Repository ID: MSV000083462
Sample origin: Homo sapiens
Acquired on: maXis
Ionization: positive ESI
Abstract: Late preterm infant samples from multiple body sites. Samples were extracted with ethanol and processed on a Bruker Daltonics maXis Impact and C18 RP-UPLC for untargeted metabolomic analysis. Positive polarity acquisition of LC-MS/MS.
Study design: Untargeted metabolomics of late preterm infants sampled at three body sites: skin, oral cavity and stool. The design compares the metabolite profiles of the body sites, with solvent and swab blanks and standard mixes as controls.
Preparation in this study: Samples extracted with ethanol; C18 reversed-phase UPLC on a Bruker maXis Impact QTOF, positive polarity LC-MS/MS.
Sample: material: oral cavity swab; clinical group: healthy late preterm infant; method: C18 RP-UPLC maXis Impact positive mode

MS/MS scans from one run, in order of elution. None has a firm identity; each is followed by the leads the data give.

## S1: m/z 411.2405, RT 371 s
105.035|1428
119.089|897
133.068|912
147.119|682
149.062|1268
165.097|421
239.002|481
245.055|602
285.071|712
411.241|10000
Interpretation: Ion formula C20H36NaO7+; adduct and structure open. Another ion of the same compound would help confirm this.

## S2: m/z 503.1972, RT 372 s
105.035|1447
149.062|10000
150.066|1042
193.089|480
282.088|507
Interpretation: Tentative composition C26H31O10+. This scan alone may not settle the call. Much of the strong signal is not assigned to this ion.

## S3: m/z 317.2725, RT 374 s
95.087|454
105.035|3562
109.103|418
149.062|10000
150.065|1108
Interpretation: Ion formula C18H37O4+; adduct and structure open. This scan alone may not settle the call. Much of the strong signal is not assigned to this ion.

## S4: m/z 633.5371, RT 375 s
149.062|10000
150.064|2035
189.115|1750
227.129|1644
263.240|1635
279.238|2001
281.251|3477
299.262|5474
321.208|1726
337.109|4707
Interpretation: Tentative composition C36H73O8+. This scan alone may not settle the call.
Fragment ions: m/z 321.208 C19H29O4+; m/z 299.262 C18H35O3+; m/z 263.240 C18H31O+; m/z 227.129 C12H19O4+; m/z 149.062 C9H9O2+

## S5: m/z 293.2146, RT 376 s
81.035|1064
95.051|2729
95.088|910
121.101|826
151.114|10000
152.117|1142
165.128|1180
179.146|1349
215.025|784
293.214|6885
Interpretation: Ion formula C18H29O3+; adduct and structure open. This scan alone may not settle the call.
Fragment ions: m/z 293.214 C18H29O3+ precursor; m/z 165.128 C11H17O+; m/z 151.114 C10H15O+; m/z 121.101 C9H13+; m/z 95.088 C7H11+; m/z 95.051 C6H7O+; m/z 81.035 C5H5O+
Ranked candidates for C18H28O3 [M+H]+: FA 18:4+1O, CCC=CCC1C(=O)C=CC1CCCCCCCC(=O)O 0.06; 8-[5-[(E)-hex-1-enyl]furan-2-yl]octanoic acid, CCCCC=Cc1ccc(CCCCCCCC(=O)O)o1 0.05; something else 0.89

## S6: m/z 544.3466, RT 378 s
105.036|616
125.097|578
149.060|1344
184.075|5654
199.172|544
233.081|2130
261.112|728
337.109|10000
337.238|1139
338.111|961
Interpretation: Tentative composition C28H51NO7P+. Likely class: Glycerophospholipids.
Fragment ions: m/z 337.238 C20H33O4+; m/z 149.060 C9H9O2+; m/z 125.097 C8H13O+

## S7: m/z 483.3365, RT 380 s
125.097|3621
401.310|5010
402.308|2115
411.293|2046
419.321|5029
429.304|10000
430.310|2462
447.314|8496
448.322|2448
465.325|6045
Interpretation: Ion formula C27H47O7+; adduct and structure open. This scan alone may not settle the call.
Fragment ions: m/z 465.325 C27H45O6+ loss of H2O; m/z 447.314 C27H43O5+ loss of 2 H2O; m/z 429.304 C27H41O4+ loss of 3 H2O; m/z 419.321 C26H43O4+ loss of CH2O2 + H2O; m/z 411.293 C27H39O3+ loss of H8O4; m/z 401.310 C26H41O3+ loss of CH6O4; m/z 125.097 C8H13O+

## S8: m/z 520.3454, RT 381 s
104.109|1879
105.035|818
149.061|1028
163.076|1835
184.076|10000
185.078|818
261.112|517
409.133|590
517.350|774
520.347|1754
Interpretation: A weak lead: LPC 18:2, C26H50NO7P, [M+H]+. This scan alone may not settle the call.
Fragment ions: m/z 184.076 C12H10NO+; m/z 163.076 C10H11O2+; m/z 149.061 C9H9O2+; m/z 105.035 C7H5O+; m/z 104.109 C5H14NO+

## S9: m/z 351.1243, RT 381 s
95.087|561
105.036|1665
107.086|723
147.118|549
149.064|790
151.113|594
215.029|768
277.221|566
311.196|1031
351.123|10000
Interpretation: Ion formula C21H19O5+; adduct and structure open. This scan alone may not settle the call.

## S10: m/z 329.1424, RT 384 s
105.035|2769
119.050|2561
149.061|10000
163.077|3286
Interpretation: Tentatively 2-(2-benzoyloxyethoxy)ethyl 4-methylbenzoate, Cc1ccc(C(=O)OCCOCCOC(=O)c2ccccc2)cc1 (C19H20O5, [M+H]+).
Fragment ions: m/z 163.077 C10H11O2+; m/z 149.061 C9H9O2+; m/z 119.050 C8H7O+; m/z 105.035 C7H5O+
Ranked candidates for C19H20O5 [M+H]+: 2-(2-benzoyloxyethoxy)ethyl 4-methylbenzoate, Cc1ccc(C(=O)OCCOCCOC(=O)c2ccccc2)cc1 0.61; something else 0.39

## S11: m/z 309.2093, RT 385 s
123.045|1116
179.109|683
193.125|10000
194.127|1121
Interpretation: Ion C18H29O4+, likely [M+H]+ of C18H28O4; structure open.
Fragment ions: m/z 193.125 C12H17O2+; m/z 123.045 C7H7O2+

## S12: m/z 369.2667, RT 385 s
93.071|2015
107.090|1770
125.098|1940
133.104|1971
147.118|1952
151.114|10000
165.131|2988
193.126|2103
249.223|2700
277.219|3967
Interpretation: Ion formula C21H37O5+; adduct and structure open.
Fragment ions: m/z 277.219 C18H29O2+ loss of C3H8O3; m/z 249.223 C17H29O+; m/z 147.118 C11H15+; m/z 125.098 C8H13O+; m/z 93.071 C7H9+

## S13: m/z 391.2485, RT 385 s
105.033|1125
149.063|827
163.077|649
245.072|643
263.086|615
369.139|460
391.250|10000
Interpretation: Ion formula C21H36NaO5+; adduct and structure open. Another ion of the same compound would help confirm this.

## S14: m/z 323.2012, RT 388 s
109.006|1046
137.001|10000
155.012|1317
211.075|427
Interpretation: [M+H]+ of C15H31O5P, probably butyl 3-dibutoxyphosphorylpropanoate, CCCCOC(=O)CCP(=O)(OCCCC)OCCCC. Likely class: Organic phosphonic acids and derivatives.
Fragment ions: m/z 211.075 C7H16O5P+; m/z 137.001 C3H6O4P+; m/z 109.006 C2H6O3P+
Ranked candidates for C15H31O5P [M+H]+: butyl 3-dibutoxyphosphorylpropanoate, CCCCOC(=O)CCP(=O)(OCCCC)OCCCC 0.72; something else 0.28

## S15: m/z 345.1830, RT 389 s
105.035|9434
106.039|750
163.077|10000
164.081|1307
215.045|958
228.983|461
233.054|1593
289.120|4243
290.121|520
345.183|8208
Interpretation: Ion C15H31NaO5P+, likely [M+Na]+ of C15H31O5P; structure open. Likely class: Organic phosphonic acids and derivatives. This scan alone may not settle the call.
Fragment ions: m/z 345.183 C15H31NaO5P+ precursor; m/z 289.120 C11H23NaO5P+ loss of C4H8; m/z 233.054 C7H15NaO5P+; m/z 215.045 C7H13NaO4P+; m/z 163.077 C10H11O2+; m/z 105.035 C7H5O+
Ranked candidates for C15H31O5P [M+Na]+: butyl 3-dibutoxyphosphorylpropanoate, CCCCOC(=O)CCP(=O)(OCCCC)OCCCC 0.33; butyl 2-dibutoxyphosphorylpropanoate, CCCCOC(=O)C(C)P(=O)(OCCCC)OCCCC 0.05; something else 0.62

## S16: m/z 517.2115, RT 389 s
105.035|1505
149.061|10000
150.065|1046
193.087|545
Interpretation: Tentative composition C27H33O10+. Another ion of the same compound would help confirm this.
Fragment ions: m/z 193.087 C11H13O3+; m/z 149.061 C9H9O2+; m/z 105.035 C7H5O+

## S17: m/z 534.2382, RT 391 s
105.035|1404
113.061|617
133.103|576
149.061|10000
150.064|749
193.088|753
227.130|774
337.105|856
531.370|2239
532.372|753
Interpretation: Ion C27H36NO10+, likely [M+NH4]+ of C27H32O10; structure open. Likely class: Benzene and substituted derivatives. This scan alone may not settle the call.
Fragment ions: m/z 193.088 C11H13O3+; m/z 149.061 C9H9O2+; m/z 133.103 C10H13+; m/z 113.061 C6H9O2+; m/z 105.035 C7H5O+
Ranked candidates for C27H32O10 [M+NH4]+: O=C(CCCC(=O)OCCOCCOC(=O)c1ccccc1)OCCOCCOC(=O)c1ccccc1 (in silico) 0.13; CC(CC(=O)OCCOCCOC(=O)c1ccccc1)C(=O)OCCOCCOC(=O)c1ccccc1 (in silico) 0.03; something else 0.84

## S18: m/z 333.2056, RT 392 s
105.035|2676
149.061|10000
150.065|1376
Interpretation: Ion C18H30NaO4+, likely [M+Na]+ of C18H30O4; structure open. Another ion of the same compound would help confirm this.
Fragment ions: m/z 149.061 C9H9O2+; m/z 105.035 C7H5O+

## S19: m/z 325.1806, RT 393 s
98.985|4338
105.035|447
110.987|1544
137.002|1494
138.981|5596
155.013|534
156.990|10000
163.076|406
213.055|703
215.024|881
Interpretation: Ion C14H30O6P+, likely [M+H]+ of C14H29O6P; structure open.
Fragment ions: m/z 213.055 C6H14O6P+; m/z 163.076 C10H11O2+; m/z 156.990 C2H6O6P+; m/z 138.981 C2H4O5P+; m/z 137.002 C3H6O4P+; m/z 105.035 C7H5O+; m/z 98.985 H4O4P+
Ranked candidates for C14H29O6P [M+H]+: CCCCOC(=O)COP(=O)(OCCCC)OCCCC (in silico) 0.10; something else 0.90

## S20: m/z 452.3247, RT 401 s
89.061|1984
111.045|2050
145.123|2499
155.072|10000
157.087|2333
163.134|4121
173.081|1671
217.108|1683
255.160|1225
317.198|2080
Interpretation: Tentatively Bis[2-(2-butoxyethoxy)ethyl] hexandioate, CCCCOCCOCCOC(=O)CCCCC(=O)OCCOCCOCCCC (C22H42O8, [M+NH4]+).
Fragment ions: m/z 217.108 C10H17O5+; m/z 173.081 C8H13O4+; m/z 163.134 C8H19O3+; m/z 157.087 C8H13O3+; m/z 155.072 C8H11O3+; m/z 145.123 C8H17O2+; m/z 111.045 C6H7O2+; m/z 89.061 C4H9O2+
Ranked candidates for C22H42O8 [M+NH4]+: Bis[2-(2-butoxyethoxy)ethyl] hexandioate, CCCCOCCOCCOC(=O)CCCCC(=O)OCCOCCOCCCC 0.66; bis[2-[2-(2-methylpropoxy)ethoxy]ethyl] hexanedioate, CC(C)COCCOCCOC(=O)CCCCC(=O)OCCOCCOCC(C)C 0.05; something else 0.29

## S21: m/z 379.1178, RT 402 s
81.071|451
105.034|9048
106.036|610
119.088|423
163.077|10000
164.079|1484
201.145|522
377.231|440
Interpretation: Ion C20H20NaO6+, likely [M+Na]+ of C20H20O6; structure open. Likely class: Benzene and substituted derivatives.
Fragment ions: m/z 163.077 C10H11O2+; m/z 119.088 C9H11+; m/z 105.034 C7H5O+; m/z 81.071 C6H9+
Ranked candidates for C20H20O6 [M+Na]+: CC(COC(=O)C(C)OC(=O)c1ccccc1)OC(=O)c1ccccc1 (in silico) 0.06; CC(COC(=O)c1ccccc1)OC(=O)C(C)OC(=O)c1ccccc1 (in silico) 0.04; something else 0.90

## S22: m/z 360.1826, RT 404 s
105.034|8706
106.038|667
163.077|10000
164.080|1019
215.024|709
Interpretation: Tentatively Di(propylene glycol) dibenzoate, CC(COCC(C)OC(=O)c1ccccc1)OC(=O)c1ccccc1 (C20H22O5, [M+NH4]+).
Fragment ions: m/z 163.077 C10H11O2+; m/z 105.034 C7H5O+
Ranked candidates for C20H22O5 [M+NH4]+: Di(propylene glycol) dibenzoate, CC(COCC(C)OC(=O)c1ccccc1)OC(=O)c1ccccc1 0.63; 2-(2-benzoyloxypropoxy)propyl benzoate, CC(COC(=O)c1ccccc1)OCC(C)OC(=O)c1ccccc1 0.14; 2-(1-benzoyloxypropan-2-yloxy)propyl benzoate, CC(COC(=O)c1ccccc1)OC(C)COC(=O)c1ccccc1 0.06; 3-(3-benzoyloxypropoxy)propyl benzoate, O=C(OCCCOCCCOC(=O)c1ccccc1)c1ccccc1 0.04; something else 0.13

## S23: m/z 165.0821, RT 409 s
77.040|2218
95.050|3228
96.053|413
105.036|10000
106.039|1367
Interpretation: Tentative composition C10H11O2+. The selected precursor is its M+2 isotope peak.

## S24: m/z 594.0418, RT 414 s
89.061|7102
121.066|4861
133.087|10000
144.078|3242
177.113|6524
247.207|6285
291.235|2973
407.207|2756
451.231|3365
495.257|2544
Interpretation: Low-mass fragments fit 89.061 C4H9O2+. Commonly read as 89.061 (polyethylene glycol unit), though other structures fit.

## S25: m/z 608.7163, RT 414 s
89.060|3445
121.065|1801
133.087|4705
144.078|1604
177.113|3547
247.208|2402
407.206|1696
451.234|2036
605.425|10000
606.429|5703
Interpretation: Low-mass fragments fit 89.060 C4H9O2+. Commonly read as 89.060 (polyethylene glycol unit), though other structures fit.

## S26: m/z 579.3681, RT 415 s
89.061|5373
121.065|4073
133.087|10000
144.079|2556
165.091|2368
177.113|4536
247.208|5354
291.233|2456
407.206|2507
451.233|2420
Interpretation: Low-mass fragments fit 89.061 C4H9O2+. Commonly read as 89.061 (polyethylene glycol unit), though other structures fit.

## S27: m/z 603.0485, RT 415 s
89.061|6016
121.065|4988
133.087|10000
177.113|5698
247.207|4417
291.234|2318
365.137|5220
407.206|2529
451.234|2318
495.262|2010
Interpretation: Low-mass fragments fit 89.061 C4H9O2+. Commonly read as 89.061 (polyethylene glycol unit), though other structures fit.

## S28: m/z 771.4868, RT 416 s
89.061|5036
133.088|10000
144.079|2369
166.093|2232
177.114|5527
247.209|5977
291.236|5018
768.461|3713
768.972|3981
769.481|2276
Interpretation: Low-mass fragments fit 89.061 C4H9O2+. Commonly read as 89.061 (polyethylene glycol unit), though other structures fit.

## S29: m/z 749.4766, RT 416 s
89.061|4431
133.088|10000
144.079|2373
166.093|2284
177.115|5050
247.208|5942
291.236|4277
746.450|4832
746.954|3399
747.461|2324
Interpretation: Low-mass fragments fit 89.061 C4H9O2+. Commonly read as 89.061 (polyethylene glycol unit), though other structures fit.

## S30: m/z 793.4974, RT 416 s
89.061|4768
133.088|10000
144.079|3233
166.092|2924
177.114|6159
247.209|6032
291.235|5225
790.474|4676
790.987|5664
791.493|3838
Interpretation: Low-mass fragments fit 89.061 C4H9O2+. Commonly read as 89.061 (polyethylene glycol unit), though other structures fit.
